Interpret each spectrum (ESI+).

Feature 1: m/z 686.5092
pic 184.0736 / 100, pic 548.5406 / 44 C34H71NNaO2+,
pic 627.4336 / 14 C33H65NaO7P+ (C3H9N lost), pic 549.5443 / 12,
pic 686.5077 / 8 C36H74NNaO7P+ (precursor), pic 549.4893 / 6,
pic 628.4368 / 5, pic 481.4620 / 5 C31H61O3+,
pic 146.9815 / 4, pic 86.0978 / 2,
pic 185.0761 / 2
Interpretation: Ion formula probably C36H74NNaO7P+. Likely class: Glycerophospholipids. Estimated probability 0.59. Retention time: 513 s.

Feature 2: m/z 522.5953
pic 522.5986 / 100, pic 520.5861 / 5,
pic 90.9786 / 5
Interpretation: The ion is C36H76N+. This scan alone may not settle the call. Retention time: 671 s.

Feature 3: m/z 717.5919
pic 184.0737 / 100, pic 576.5706 / 24 C38H74NO2+,
pic 577.5179 / 20, pic 578.5203 / 7,
pic 575.5041 / 6, pic 577.5754 / 6,
pic 185.0770 / 5, pic 655.4653 / 3,
pic 124.9982 / 2, pic 714.5394 / 2,
pic 146.9816 / 2
Interpretation: Ion formula probably C40H82N2O6P+. Estimated probability 0.70. Retention time: 580 s.

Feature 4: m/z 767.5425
pic 184.0733 / 100, pic 146.9816 / 23,
pic 721.4806 / 9, pic 709.5148 / 8,
pic 705.4820 / 8, pic 707.4969 / 8,
pic 597.4841 / 8, pic 764.5539 / 6,
pic 758.5701 / 6, pic 706.4907 / 6 C39H74KNO5P+ (C2H7NO lost),
pic 86.0974 / 5 C5H12N+, pic 185.0778 / 5,
pic 710.5172 / 4, pic 601.5193 / 4
Interpretation: Tentatively the lipid SM 36:2;O2 (C41H81N2O6P, [M+K]+). Estimated probability 0.51. Retention time: 571 s.

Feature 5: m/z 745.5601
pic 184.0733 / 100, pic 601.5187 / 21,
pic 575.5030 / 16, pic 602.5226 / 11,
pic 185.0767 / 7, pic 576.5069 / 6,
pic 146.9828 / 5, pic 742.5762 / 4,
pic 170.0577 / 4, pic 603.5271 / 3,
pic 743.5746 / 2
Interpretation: Ion formula probably C41H79NO8P+. Retention time: 538 s.

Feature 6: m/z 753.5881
pic 184.0732 / 100, pic 694.5134 / 25 C38H74NNaO6P+ (C3H9N lost),
pic 753.5883 / 18 C41H83N2NaO6P+ (precursor), pic 570.5231 / 18,
pic 146.9819 / 13 C2H5NaO4P+, pic 695.5183 / 11,
pic 571.5262 / 7, pic 185.0764 / 4,
pic 696.5255 / 3, pic 86.0982 / 3
Interpretation: Ion formula probably C41H83N2NaO6P+. Likely class: Sphingolipids. Estimated probability 0.81. Retention time: 516 s.

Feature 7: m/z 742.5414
pic 184.0732 / 100, pic 164.0090 / 23,
pic 146.9823 / 21, pic 740.5184 / 20,
pic 577.5205 / 15 C37H69O4+, pic 742.5366 / 13 C41H77NO8P+ (precursor),
pic 599.5002 / 13, pic 697.4768 / 10 C39H70O8P+ (C2H7N lost),
pic 195.0031 / 9, pic 600.5007 / 8 C38H66NO4+,
pic 683.4699 / 7 C38H68O8P+ (C3H9N lost), pic 120.9666 / 7,
pic 603.5349 / 7 C39H71O4+, pic 578.5231 / 6
Interpretation: Ion formula probably C41H77NO8P+. Retention time: 587 s.

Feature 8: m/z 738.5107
pic 184.0736 / 100, pic 601.5194 / 58 C39H69O4+,
pic 146.9818 / 21, pic 164.0093 / 17,
pic 575.5042 / 15 C37H67O4+, pic 602.5222 / 14,
pic 679.4659 / 14 C39H68O7P+ (C2H5NO lost), pic 597.4852 / 11,
pic 185.0765 / 11, pic 695.4566 / 8,
pic 681.4725 / 6, pic 680.4755 / 6,
pic 120.9665 / 6, pic 533.4950 / 5 C35H65O3+
Interpretation: Ion formula probably C41H73NO8P+. Likely class: Glycerophospholipids. Estimated probability 0.74. Retention time: 515 s.

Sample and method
Acquired on: impact
Sample: a blank or control run
Method: C18 RP-UHPLC positive maXis Impact
